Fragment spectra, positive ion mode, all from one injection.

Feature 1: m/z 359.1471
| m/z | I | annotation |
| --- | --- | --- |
| 81.0337 | 11 | C5H5O+ |
| 84.0811 | 9 |  |
| 91.0541 | 100 | C7H7+ |
| 98.0953 | 7 |  |
| 100.1136 | 7 |  |
| 102.0916 | 8 |  |
| 105.0323 | 18 | C7H5O+ |
| 107.0537 | 12 |  |
| 110.0717 | 17 |  |
| 136.0872 | 7 |  |
| 137.0907 | 7 |  |
| 138.1307 | 7 |  |
| 166.0697 | 8 |  |
| 173.0737 | 6 |  |
| 183.1479 | 7 |  |
| 184.1689 | 6 |  |
| 194.1121 | 7 |  |
| 195.1532 | 7 |  |
| 205.0414 | 7 |  |
| 210.0555 | 11 |  |
| 211.0535 | 7 |  |
| 225.1272 | 7 | C16H17O+ |
| 226.1812 | 7 |  |
| 233.1880 | 15 |  |
| 234.0083 | 7 |  |
| 254.0571 | 6 |  |
| 263.0508 | 7 |  |
| 272.1700 | 6 |  |
| 275.1177 | 12 |  |
| 296.0995 | 8 |  |
| 324.0805 | 6 |  |
| 327.1436 | 8 |  |
| 346.1614 | 8 |  |
| 350.1112 | 7 |  |
| 354.2408 | 8 |  |
| 357.2643 | 8 |  |
What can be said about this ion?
Ion C20H23O6+, likely [M+H]+ of C20H22O6; structure open. This scan alone may not settle the call. Estimated probability 0.88. tR 285 s.
Candidates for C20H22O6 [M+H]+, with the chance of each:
OCC1OC(c2ccccc2)OC2C(CO)OC(c3ccccc3)OC12: 0.29
OCC(O)C1OC(c2ccccc2)OC2COC(c3ccccc3)OC21: 0.22
OC1C(OCc2ccccc2)OC2COC(c3ccccc3)OC2C1O: 0.03
something else: 0.46

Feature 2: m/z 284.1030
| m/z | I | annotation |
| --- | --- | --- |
| 140.0498 | 9 | C10H6N+ |
| 167.0600 | 100 | C11H7N2+ |
| 168.0628 | 16 |  |
| 185.0708 | 60 | C11H9N2O+ (loss of C4H5NO2) |
| 186.0731 | 10 |  |
| 195.0553 | 10 | C12H7N2O+ (loss of C3H7NO2) |
| 213.0649 | 12 | C12H9N2O2+ (loss of C3H5NO) |
| 238.0969 | 23 | C14H12N3O+ (loss of CH2O2) |
| 239.0989 | 5 |  |
Which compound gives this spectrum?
Tentatively 2-(9H-pyrido[3,4-b]indole-3-carbonylamino)propanoic acid, CC(NC(=O)c1cc2c(cn1)[nH]c1ccccc12)C(=O)O (C15H13N3O3, [M+H]+). Likely class: Indoles and derivatives. Estimated probability 0.51. tR 294 s.
Candidates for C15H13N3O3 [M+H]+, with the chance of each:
2-(9H-pyrido[3,4-b]indole-3-carbonylamino)propanoic acid, CC(NC(=O)c1cc2c(cn1)[nH]c1ccccc12)C(=O)O: 0.51
CC(NC(=O)c1nccc2c1[nH]c1ccccc12)C(=O)O (in silico): 0.08
something else: 0.41

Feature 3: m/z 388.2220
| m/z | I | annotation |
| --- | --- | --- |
| 89.0473 | 14 |  |
| 93.0721 | 15 |  |
| 99.0437 | 12 | C5H7O2+ |
| 110.0735 | 13 |  |
| 116.0684 | 11 |  |
| 121.0657 | 12 | C8H9O+ |
| 130.0651 | 84 | C9H8N+ |
| 131.0654 | 20 |  |
| 134.0957 | 12 | C9H12N+ |
| 135.1127 | 12 | C5H15N2O2+ |
| 136.0764 | 11 | C8H10NO+ |
| 138.0513 | 13 |  |
| 144.0543 | 12 | C8H6N3+ |
| 149.0206 | 12 |  |
| 158.0610 | 37 | C10H8NO+ |
| 159.0024 | 12 |  |
| 160.0775 | 21 | C10H10NO+ |
| 161.0770 | 11 |  |
| 162.0936 | 19 |  |
| 163.0279 | 13 |  |
| 196.1569 | 12 |  |
| 211.1372 | 14 |  |
| 229.1372 | 19 |  |
| 233.1486 | 13 | C10H21N2O4+ |
| 236.1141 | 12 |  |
| 241.1541 | 100 | C12H21N2O3+ |
| 243.0818 | 12 |  |
| 243.1466 | 20 |  |
| 243.1703 | 12 | C12H23N2O3+ |
| 260.0548 | 13 |  |
| 261.1008 | 11 |  |
| 273.1233 | 12 | C15H17N2O3+ |
| 275.0551 | 12 |  |
| 294.1326 | 12 |  |
| 370.2139 | 12 | C21H28N3O3+ (loss of H2O) |
| 371.2141 | 16 |  |
What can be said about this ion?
Best ion formula, uncertain: C21H30N3O4+. This scan alone may not settle the call. Estimated probability 0.76. tR 300 s.

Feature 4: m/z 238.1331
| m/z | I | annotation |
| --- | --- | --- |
| 80.0507 | 5 | C5H6N+ |
| 85.0859 | 6 |  |
| 94.0648 | 5 | C6H8N+ |
| 105.0348 | 11 |  |
| 109.0746 | 11 | C6H9N2+ |
| 114.0395 | 5 |  |
| 117.0570 | 11 |  |
| 118.0602 | 6 |  |
| 120.0656 | 10 |  |
| 121.0761 | 100 | C7H9N2+ |
| 122.0790 | 13 |  |
| 128.0517 | 7 |  |
| 130.0642 | 19 | C9H8N+ |
| 131.0666 | 8 |  |
| 139.0851 | 7 |  |
| 140.1000 | 5 |  |
| 152.0510 | 6 | C11H6N+ (loss of C4H10N2) |
| 155.1263 | 6 |  |
| 156.0836 | 10 |  |
| 156.1206 | 6 |  |
| 167.0744 | 13 |  |
| 168.0811 | 9 | C12H10N+ (loss of C3H6N2) |
| 169.0780 | 7 | C11H9N2+ (loss of C4H7N) |
| 179.0640 | 10 |  |
| 181.0747 | 7 | C12H9N2+ (loss of C3H7N) |
| 182.0842 | 12 |  |
| 196.0940 | 6 |  |
| 206.0717 | 16 |  |
| 207.0795 | 21 |  |
| 208.0844 | 7 |  |
| 209.1067 | 6 | C14H13N2+ (loss of CH3N) |
| 221.1054 | 5 | C15H13N2+ (loss of NH3) |
| 222.1050 | 16 | C14H12N3+ (loss of CH4) |
| 223.1073 | 13 |  |
| 224.0805 | 5 |  |
| 238.1335 | 78 | precursor |
Best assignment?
Best ion formula, uncertain: C15H16N3+. Estimated probability 0.69. tR 282 s.
Candidates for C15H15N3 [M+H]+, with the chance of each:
2,7-dimethylacridine-3,6-diamine, Cc1cc2cc3cc(C)c(N)cc3nc2cc1N: 0.24
something else: 0.76

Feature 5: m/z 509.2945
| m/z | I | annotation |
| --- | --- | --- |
| 84.0804 | 22 | C5H10N+ |
| 110.0699 | 23 | C5H8N3+ |
| 116.0700 | 61 | C5H10NO2+ |
| 121.0820 | 27 |  |
| 129.1004 | 27 | C6H13N2O+ |
| 130.0457 | 19 |  |
| 136.0746 | 22 |  |
| 138.1307 | 18 |  |
| 150.0610 | 24 |  |
| 156.1019 | 57 | C8H14NO2+ |
| 157.1095 | 18 | C6H13N4O+ |
| 167.0591 | 22 | C11H7N2+ |
| 170.0510 | 24 |  |
| 183.1464 | 54 |  |
| 195.0816 | 24 | C14H11O+ |
| 205.1268 | 29 |  |
| 209.1289 | 25 | C11H17N2O2+ |
| 217.1342 | 22 | C13H17N2O+ |
| 229.1555 | 77 | C11H21N2O3+ |
| 230.1525 | 18 |  |
| 252.1483 | 25 | C16H18N3+ |
| 269.1141 | 23 | C12H17N2O5+ |
| 272.1584 | 19 | C12H22N3O4+ |
| 273.1352 | 19 |  |
| 281.1479 | 100 |  |
| 282.1489 | 38 |  |
| 283.1279 | 44 |  |
| 291.0895 | 26 | C15H15O6+ |
| 298.1277 | 19 | C14H20NO6+ |
| 302.1379 | 17 |  |
| 309.1300 | 23 | C16H21O6+ |
| 326.2057 | 26 | C16H28N3O4+ |
| 327.2115 | 22 | C13H31N2O7+ |
| 394.2281 | 34 |  |
| 427.1122 | 22 |  |
| 435.0774 | 19 |  |
Best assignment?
Ion C25H41N4O7+, likely [M+H]+ of C25H40N4O7; structure open. This scan alone may not settle the call. Estimated probability 0.83. tR 279 s.

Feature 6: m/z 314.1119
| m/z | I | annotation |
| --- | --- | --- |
| 84.0816 | 8 | C5H10N+ |
| 110.0728 | 7 |  |
| 116.0722 | 4 | C5H10NO2+ |
| 140.0471 | 10 |  |
| 167.0600 | 91 | C11H7N2+ |
| 168.0640 | 12 |  |
| 175.0563 | 4 |  |
| 178.0598 | 6 | C8H8N3O2+ |
| 185.0708 | 100 | C11H9N2O+ |
| 186.0733 | 18 |  |
| 188.0433 | 8 |  |
| 195.0544 | 18 | C12H7N2O+ |
| 196.0569 | 8 |  |
| 200.1599 | 5 |  |
| 206.0544 | 4 | C9H8N3O3+ |
| 213.0659 | 24 | C12H9N2O2+ |
| 214.0681 | 7 |  |
| 214.0907 | 5 |  |
| 250.0963 | 7 | C15H12N3O+ (loss of CH2O2 + H2O) |
| 267.1311 | 5 |  |
| 268.1087 | 11 | C15H14N3O2+ (loss of CH2O2) |
| 269.1068 | 5 |  |
| 273.1321 | 10 |  |
| 286.1338 | 4 |  |
What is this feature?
Tentatively CC(O)C(NC(=O)c1cc2c(cn1)[nH]c1ccccc12)C(=O)O (C16H15N3O4, [M+H]+). Estimated probability 0.58. tR 279 s.
Candidates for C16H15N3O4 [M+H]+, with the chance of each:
CC(O)C(NC(=O)c1cc2c(cn1)[nH]c1ccccc12)C(=O)O: 0.58
CC(O)C(NC(=O)c1nccc2c1[nH]c1ccccc12)C(=O)O (in silico): 0.04
something else: 0.38

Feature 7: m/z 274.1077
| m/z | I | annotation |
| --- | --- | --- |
| 80.9997 | 7 |  |
| 103.0546 | 8 | C8H7+ |
| 110.0721 | 9 |  |
| 111.0913 | 7 |  |
| 115.0841 | 11 |  |
| 117.0672 | 9 |  |
| 129.0989 | 9 |  |
| 133.0435 | 8 |  |
| 137.1070 | 6 |  |
| 154.0611 | 8 |  |
| 156.1281 | 7 |  |
| 162.0548 | 7 |  |
| 162.1054 | 12 |  |
| 164.0829 | 6 |  |
| 172.0553 | 7 |  |
| 174.1029 | 6 |  |
| 179.0616 | 19 | C12H7N2+ (loss of C4H5N3) |
| 181.0076 | 7 |  |
| 183.0848 | 7 |  |
| 185.0490 | 7 |  |
| 185.0673 | 9 |  |
| 199.0573 | 7 |  |
| 199.0888 | 7 |  |
| 205.0670 | 9 |  |
| 206.0697 | 61 | C13H8N3+ (loss of C3H4N2) |
| 207.0746 | 17 |  |
| 208.0753 | 6 |  |
| 215.1448 | 11 |  |
| 220.0874 | 33 | C14H10N3+ (loss of C2H2N2) |
| 224.0835 | 9 |  |
| 225.0829 | 8 |  |
| 230.1354 | 7 |  |
| 246.0859 | 6 |  |
| 247.0965 | 100 | C15H11N4+ (loss of HCN) |
| 248.1038 | 14 |  |
| 274.1079 | 94 | precursor |
Annotation?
Ion C16H12N5+, likely [M+H]+ of C16H11N5; structure open. This scan alone may not settle the call. Estimated probability 0.74. tR 290 s.

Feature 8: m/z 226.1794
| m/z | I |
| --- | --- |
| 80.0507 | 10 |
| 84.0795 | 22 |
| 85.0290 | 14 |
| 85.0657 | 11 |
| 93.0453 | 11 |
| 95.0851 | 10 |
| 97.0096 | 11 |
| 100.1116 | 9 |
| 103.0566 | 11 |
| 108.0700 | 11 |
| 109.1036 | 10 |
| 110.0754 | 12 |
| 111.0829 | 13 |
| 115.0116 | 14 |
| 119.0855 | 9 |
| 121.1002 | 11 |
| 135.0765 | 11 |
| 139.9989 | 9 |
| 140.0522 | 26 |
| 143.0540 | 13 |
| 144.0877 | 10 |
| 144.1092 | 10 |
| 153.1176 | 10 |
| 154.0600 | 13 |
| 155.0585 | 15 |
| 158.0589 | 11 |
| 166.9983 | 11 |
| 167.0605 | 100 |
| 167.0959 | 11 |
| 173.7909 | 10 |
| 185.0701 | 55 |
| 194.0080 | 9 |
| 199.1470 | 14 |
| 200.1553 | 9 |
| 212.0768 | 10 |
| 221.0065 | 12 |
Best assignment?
Best ion formula, uncertain: C13H24NO2+. Some main peaks are unassigned, so the spectrum may be mixed. tR 283 s.

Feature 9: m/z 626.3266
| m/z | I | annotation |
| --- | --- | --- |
| 116.0712 | 5 | C5H10NO2+ |
| 183.1488 | 42 | C10H19N2O+ |
| 184.1526 | 5 |  |
| 188.0447 | 9 | C9H6N3O2+ |
| 206.0544 | 9 |  |
| 211.1426 | 36 |  |
| 212.1463 | 4 |  |
| 229.1539 | 11 | C11H21N2O3+ |
| 230.1581 | 4 |  |
| 273.1337 | 57 |  |
| 274.1337 | 9 |  |
| 301.1277 | 35 |  |
| 302.1308 | 8 |  |
| 326.2060 | 12 |  |
| 353.9619 | 4 |  |
| 398.1816 | 15 |  |
| 540.0034 | 5 |  |
| 541.0074 | 12 |  |
| 542.0054 | 5 |  |
| 622.0264 | 6 |  |
| 623.0294 | 100 |  |
| 624.0310 | 45 |  |
Which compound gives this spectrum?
Ion C31H44N7O7+, likely [M+H]+ of C31H43N7O7; structure open. Estimated probability 0.95. tR 282 s.

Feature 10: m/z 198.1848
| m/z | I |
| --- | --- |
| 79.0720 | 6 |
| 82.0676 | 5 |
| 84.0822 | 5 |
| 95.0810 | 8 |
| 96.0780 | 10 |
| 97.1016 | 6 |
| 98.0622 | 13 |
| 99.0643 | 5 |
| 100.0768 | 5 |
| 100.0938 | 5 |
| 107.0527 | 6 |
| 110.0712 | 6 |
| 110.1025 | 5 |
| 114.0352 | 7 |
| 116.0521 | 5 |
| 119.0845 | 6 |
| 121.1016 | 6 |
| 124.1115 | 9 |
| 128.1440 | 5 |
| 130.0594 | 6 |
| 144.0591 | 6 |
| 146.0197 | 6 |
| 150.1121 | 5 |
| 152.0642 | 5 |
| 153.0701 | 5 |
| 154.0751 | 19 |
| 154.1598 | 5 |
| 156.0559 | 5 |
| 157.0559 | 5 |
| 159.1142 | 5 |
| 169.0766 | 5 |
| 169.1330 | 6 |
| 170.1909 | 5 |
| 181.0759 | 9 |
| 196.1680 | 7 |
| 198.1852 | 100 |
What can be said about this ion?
Best ion formula, uncertain: C12H24NO+. tR 295 s.

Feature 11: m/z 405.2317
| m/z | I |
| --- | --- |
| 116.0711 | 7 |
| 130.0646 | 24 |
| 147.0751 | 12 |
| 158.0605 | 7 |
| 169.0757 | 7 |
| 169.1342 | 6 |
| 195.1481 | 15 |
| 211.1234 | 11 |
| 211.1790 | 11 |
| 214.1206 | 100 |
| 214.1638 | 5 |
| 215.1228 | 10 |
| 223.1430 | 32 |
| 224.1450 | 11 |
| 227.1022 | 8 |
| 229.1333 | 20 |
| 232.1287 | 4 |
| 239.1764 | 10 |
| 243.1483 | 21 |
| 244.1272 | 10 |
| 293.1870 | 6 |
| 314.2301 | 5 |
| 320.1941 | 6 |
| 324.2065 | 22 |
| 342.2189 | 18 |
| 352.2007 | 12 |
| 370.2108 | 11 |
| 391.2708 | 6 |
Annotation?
Fragments with one fitting formula: 147.0751 C5H11N2O3+, 116.0711 C5H10NO2+. tR 287 s.

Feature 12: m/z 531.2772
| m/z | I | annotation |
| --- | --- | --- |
| 84.0458 | 14 | C4H6NO+ |
| 97.0292 | 15 | C5H5O2+ |
| 112.0815 | 16 |  |
| 116.0705 | 28 | C5H10NO2+ |
| 120.0825 | 16 | C8H10N+ |
| 129.1014 | 24 | C6H13N2O+ |
| 154.0818 | 17 | C3H12N3O4+ |
| 156.0796 | 14 |  |
| 175.1220 | 18 |  |
| 215.1406 | 20 |  |
| 217.1349 | 24 | C13H17N2O+ |
| 229.1540 | 51 |  |
| 233.1274 | 18 |  |
| 235.1102 | 16 |  |
| 236.1235 | 18 |  |
| 244.1658 | 16 |  |
| 245.1315 | 22 |  |
| 251.1331 | 26 | C8H19N4O5+ |
| 256.1716 | 14 | C17H22NO+ |
| 266.0836 | 18 |  |
| 273.1349 | 17 |  |
| 274.1387 | 14 |  |
| 321.1423 | 42 |  |
| 327.2048 | 16 |  |
| 348.1907 | 15 |  |
| 385.1250 | 16 | C19H22NaO7+ |
| 388.2239 | 16 |  |
| 391.1524 | 14 |  |
| 392.2176 | 15 |  |
| 418.1934 | 31 |  |
| 434.2221 | 61 |  |
| 435.2298 | 24 |  |
| 489.2629 | 28 |  |
| 514.2823 | 15 |  |
| 528.2737 | 14 |  |
| 531.2775 | 100 | precursor |
Best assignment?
Ion C25H40N4NaO7+, likely [M+Na]+ of C25H40N4O7; structure open. This scan alone may not settle the call. Estimated probability 0.90. tR 279 s.

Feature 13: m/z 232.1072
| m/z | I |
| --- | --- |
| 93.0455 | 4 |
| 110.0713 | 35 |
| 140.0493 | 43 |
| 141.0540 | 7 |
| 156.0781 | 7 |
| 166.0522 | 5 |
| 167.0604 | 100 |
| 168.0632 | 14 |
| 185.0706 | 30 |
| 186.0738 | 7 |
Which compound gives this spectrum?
Candidate ion formulas, none certain: C12H14N3O2+, score 0.52. The first would be C12H13N3O2 as [M+H]+. If C12H14N3O2+: fragment formulas: 185.0706 C11H9N2O+, 167.0604 C11H7N2+, 156.0781 C6H10N3O2+, 140.0493 C10H6N+, 110.0713 C5H8N3+, 93.0455 C5H5N2+. tR 278 s.

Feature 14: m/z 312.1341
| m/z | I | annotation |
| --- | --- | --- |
| 95.0869 | 7 | C7H11+ |
| 101.0246 | 6 | C4H5O3+ |
| 102.0923 | 6 | C5H12NO+ |
| 110.0752 | 8 |  |
| 116.0702 | 13 | C5H10NO2+ |
| 121.0404 | 6 | C6H5N2O+ |
| 133.0993 | 8 |  |
| 140.0511 | 12 | C10H6N+ |
| 141.9625 | 6 |  |
| 154.1615 | 7 |  |
| 160.0499 | 28 | C8H6N3O+ |
| 161.0506 | 15 |  |
| 162.0674 | 11 | C8H8N3O+ |
| 165.0927 | 6 | C10H13O2+ |
| 167.0602 | 100 | C11H7N2+ |
| 168.0649 | 14 |  |
| 169.0763 | 10 | C11H9N2+ |
| 177.0607 | 7 |  |
| 178.0611 | 40 | C8H8N3O2+ |
| 179.1458 | 11 |  |
| 183.1130 | 7 |  |
| 185.0704 | 96 | C11H9N2O+ |
| 186.0742 | 18 |  |
| 188.0456 | 37 | C9H6N3O2+ |
| 195.0557 | 22 | C12H7N2O+ |
| 199.1153 | 7 |  |
| 205.0675 | 11 |  |
| 206.0563 | 40 | C9H8N3O3+ |
| 213.0638 | 33 | C12H9N2O2+ (loss of C5H9NO) |
| 232.1526 | 7 |  |
| 248.1206 | 9 | C16H14N3+ (loss of CH2O2 + H2O) |
| 266.1276 | 9 | C16H16N3O+ (loss of CH2O2) |
| 273.1343 | 86 |  |
| 274.1380 | 8 |  |
| 301.1309 | 13 |  |
| 310.1491 | 7 |  |
What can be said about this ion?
Tentatively CC(C)C(NC(=O)c1cc2c(cn1)[nH]c1ccccc12)C(=O)O (C17H17N3O3, [M+H]+). Estimated probability 0.69. tR 281 s.
Candidates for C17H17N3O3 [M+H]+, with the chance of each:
CC(C)C(NC(=O)c1cc2c(cn1)[nH]c1ccccc12)C(=O)O: 0.69
something else: 0.31

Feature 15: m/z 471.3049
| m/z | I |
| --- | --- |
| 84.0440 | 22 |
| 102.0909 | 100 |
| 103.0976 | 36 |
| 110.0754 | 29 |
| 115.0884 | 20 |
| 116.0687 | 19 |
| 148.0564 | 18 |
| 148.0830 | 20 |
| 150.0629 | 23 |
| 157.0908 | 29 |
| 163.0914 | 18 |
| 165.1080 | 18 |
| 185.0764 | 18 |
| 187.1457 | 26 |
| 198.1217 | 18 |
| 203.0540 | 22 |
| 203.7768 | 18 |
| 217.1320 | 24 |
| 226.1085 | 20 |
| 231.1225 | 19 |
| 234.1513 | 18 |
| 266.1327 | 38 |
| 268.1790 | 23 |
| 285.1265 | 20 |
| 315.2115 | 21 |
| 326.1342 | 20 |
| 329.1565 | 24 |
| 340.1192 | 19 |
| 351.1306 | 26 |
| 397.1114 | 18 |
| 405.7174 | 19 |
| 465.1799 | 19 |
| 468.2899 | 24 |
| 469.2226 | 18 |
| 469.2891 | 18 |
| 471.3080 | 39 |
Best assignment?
Fragments with one fitting formula: 115.0884 C5H11N2O+, 103.0976 C3H11N4+. tR 289 s.

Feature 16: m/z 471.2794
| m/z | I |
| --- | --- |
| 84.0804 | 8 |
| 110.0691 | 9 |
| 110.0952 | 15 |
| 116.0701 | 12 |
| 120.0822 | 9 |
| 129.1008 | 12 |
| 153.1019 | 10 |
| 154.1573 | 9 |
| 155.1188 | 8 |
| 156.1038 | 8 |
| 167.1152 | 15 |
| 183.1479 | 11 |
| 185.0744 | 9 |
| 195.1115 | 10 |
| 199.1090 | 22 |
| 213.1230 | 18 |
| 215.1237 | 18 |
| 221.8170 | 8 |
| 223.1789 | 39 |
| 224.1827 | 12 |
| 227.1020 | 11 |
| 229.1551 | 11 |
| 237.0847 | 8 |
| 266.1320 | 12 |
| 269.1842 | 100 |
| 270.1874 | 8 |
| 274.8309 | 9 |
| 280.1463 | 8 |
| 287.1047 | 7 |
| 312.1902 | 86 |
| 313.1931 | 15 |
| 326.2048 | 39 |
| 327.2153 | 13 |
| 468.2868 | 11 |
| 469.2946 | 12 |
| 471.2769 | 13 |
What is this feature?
Fragments with one fitting formula: 156.1038 C8H14NO2+, 154.1573 C10H20N+, 116.0701 C5H10NO2+, 84.0804 C5H10N+. tR 293 s.

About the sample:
Source given for the study: environmental samples
Acquired on: maXis
Preparation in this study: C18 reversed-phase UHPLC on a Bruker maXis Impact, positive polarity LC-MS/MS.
This injection: material: bacterial isolate; setting: cave
Title: Cave Bacteria Metabolic Profiling
